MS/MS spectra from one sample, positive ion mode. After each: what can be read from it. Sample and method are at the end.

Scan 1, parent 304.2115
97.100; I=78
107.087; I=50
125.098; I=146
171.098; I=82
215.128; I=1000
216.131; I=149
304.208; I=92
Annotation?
C15H30NO5+; most likely C15H30NO5 as [M]+. No structure assigned. Eluted at 3.9 min.
Possible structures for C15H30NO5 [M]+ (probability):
C[N+](C)(CCO)CCOC(=O)CCCCCCCC(=O)O (in silico) (18%)
none of these (82%)
Peaks:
97.100 C7H13+
107.087 C8H11+
125.098 C8H13O+
215.128 C11H19O4+
304.208 precursor

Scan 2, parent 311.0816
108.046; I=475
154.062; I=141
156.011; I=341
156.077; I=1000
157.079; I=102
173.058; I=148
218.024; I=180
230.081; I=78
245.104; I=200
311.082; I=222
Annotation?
Likely Sulfadimethoxine, COc1cc(NS(=O)(=O)c2ccc(N)cc2)nc(OC)n1 (C12H14N4O4S, [M+H]+). Class: Benzene and substituted derivatives. Eluted at 4.9 min.
Possible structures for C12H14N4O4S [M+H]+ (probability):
Sulfadimethoxine, COc1cc(NS(=O)(=O)c2ccc(N)cc2)nc(OC)n1 (78%)
sulphamoprine, COc1cc(OC)nc(NS(=O)(=O)c2ccc(N)cc2)n1 (9%)
Sulfadoxine, COc1ncnc(NS(=O)(=O)c2ccc(N)cc2)c1OC (5%)
none of these (8%)
Peaks:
108.046 C6H6NO+
154.062 C6H8N3O2+ (*Nc1cc(OC)nc(OC)n1)
156.011 C6H6NO2S+ (*S(=O)(=O)c1ccc(N)cc1)
156.077 C6H10N3O2+ (*Nc1cc(OC)nc(OC)n1)
218.024 C6H8N3O4S+ (*S(=O)(=O)Nc1cc(OC)nc(OC)n1)
245.104 C12H13N4O2+
311.082 precursor

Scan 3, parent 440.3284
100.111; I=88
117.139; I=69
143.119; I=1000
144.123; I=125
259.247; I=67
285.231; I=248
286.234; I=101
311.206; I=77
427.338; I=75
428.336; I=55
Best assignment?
By mass alone: 117.139 C6H17N2+, 100.111 C6H14N+. Eluted at 6.3 min.

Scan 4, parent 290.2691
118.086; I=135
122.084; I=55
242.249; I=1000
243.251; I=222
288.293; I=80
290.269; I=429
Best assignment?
Ion formula probably C16H36NO3+. Eluted at 6.4 min.
Possible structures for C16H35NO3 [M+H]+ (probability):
N,N-bis(2-hydroxyethyl)dodecan-1-amine oxide, CCCCCCCCCCCC[N+]([O-])(CCO)CCO (11%)
none of these (89%)
Peaks:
118.086 C5H12NO2+
242.249 C15H32NO+
290.269 precursor

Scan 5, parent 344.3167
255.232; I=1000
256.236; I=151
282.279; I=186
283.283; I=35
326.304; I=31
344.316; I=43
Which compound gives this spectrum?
Ion formula probably C20H42NO3+. Eluted at 7.6 min.
Peaks:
255.232 C16H31O2+
282.279 C18H36NO+
344.316 precursor

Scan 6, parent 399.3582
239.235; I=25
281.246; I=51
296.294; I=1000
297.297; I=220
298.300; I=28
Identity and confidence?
Likely pendecamaine, CCCCCCCCCCCCCCCC(=O)NCCC[N+](C)(C)CC(=O)[O-] or a close isomer (C23H46N2O3, [M+H]+). Class: Carboxylic acids and derivatives. Eluted at 7.8 min.
Possible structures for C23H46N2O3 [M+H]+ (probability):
pendecamaine, CCCCCCCCCCCCCCCC(=O)NCCC[N+](C)(C)CC(=O)[O-] (80%)
none of these (20%)
Peaks:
281.246 C18H33O2+
296.294 C19H38NO+

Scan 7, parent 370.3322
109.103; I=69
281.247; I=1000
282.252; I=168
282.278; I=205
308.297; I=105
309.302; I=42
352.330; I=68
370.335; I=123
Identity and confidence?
C22H44NO3+; most likely C22H44NO3 as [M]+. No structure assigned. Eluted at 7.9 min.
Possible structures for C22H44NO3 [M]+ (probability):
CCCCCCC=CCCCCCCCC(=O)OCC[N+](C)(C)CCO (in silico) (19%)
none of these (81%)
Peaks:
109.103 C8H13+
281.247 C18H33O2+
282.278 C18H36NO+
308.297 C20H38NO+
370.335 precursor

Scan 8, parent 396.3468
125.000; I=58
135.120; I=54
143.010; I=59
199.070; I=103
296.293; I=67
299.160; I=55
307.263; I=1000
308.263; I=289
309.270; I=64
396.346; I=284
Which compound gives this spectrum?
Ion formula probably C24H46NO3+. Eluted at 8.1 min.
Possible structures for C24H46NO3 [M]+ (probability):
CCCCCC=CCC=CCCCCCCCC(=O)OCC[N+](C)(C)CCO (in silico) (16%)
none of these (84%)
Peaks:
296.293 C19H38NO+
307.263 C20H35O2+
396.346 precursor

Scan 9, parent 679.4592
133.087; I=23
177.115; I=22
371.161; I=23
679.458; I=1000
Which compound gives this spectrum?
Composition C33H68NaO12+; not identified further. This ion alone may not settle the call. Eluted at 8.2 min.

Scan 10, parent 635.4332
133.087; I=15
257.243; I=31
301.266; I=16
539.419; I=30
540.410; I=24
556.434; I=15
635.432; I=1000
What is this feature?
Composition C31H64NaO11+; not identified further. This ion alone may not settle the call. Eluted at 8.2 min.

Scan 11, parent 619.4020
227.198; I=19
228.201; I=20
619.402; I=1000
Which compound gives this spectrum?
Ion formula probably C30H60NaO11+. This scan alone may not settle the call. Eluted at 8.3 min.

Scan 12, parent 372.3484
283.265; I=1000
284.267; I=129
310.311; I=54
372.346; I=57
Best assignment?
Tentatively 2-hexadecanoyloxyethyl-(2-hydroxyethyl)-dimethylazanium, CCCCCCCCCCCCCCCC(=O)OCC[N+](C)(C)CCO or a related isomer (C22H46NO3, [M]+). Class: Organonitrogen compounds. Eluted at 8.3 min.
Possible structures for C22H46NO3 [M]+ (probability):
2-hexadecanoyloxyethyl-(2-hydroxyethyl)-dimethylazanium, CCCCCCCCCCCCCCCC(=O)OCC[N+](C)(C)CCO (63%)
none of these (37%)
Peaks:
283.265 C18H35O2+
310.311 C20H40NO+
372.346 precursor

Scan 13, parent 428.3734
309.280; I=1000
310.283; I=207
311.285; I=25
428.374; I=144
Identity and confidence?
Tentatively CCCCCCCCC=CCCCCCCCC(=O)OCC[N+](C)(CCO)CCO or a related isomer (C25H50NO4, [M]+). Eluted at 8.3 min.
Possible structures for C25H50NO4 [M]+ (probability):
CCCCCCCCC=CCCCCCCCC(=O)OCC[N+](C)(CCO)CCO (59%)
none of these (41%)
Peaks:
309.280 C20H37O2+
428.374 precursor

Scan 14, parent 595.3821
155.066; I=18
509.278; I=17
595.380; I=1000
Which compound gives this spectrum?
Composition C33H55O9+; not identified further. This scan alone may not settle the call. Eluted at 8.5 min.

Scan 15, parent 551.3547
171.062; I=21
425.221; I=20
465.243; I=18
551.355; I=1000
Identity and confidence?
Ion formula probably C31H51O8+. This scan alone may not settle the call. Eluted at 8.5 min.
Peaks:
425.221 C22H33O8+
465.243 C25H37O8+
551.355 precursor

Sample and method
Species named by the depositors: Homo sapiens
MS platform: maXis
Preparation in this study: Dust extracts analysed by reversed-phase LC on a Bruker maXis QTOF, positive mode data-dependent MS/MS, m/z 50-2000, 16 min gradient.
Health: no asthma
Material: child mattress dust
Title: Mattress Dust
Repository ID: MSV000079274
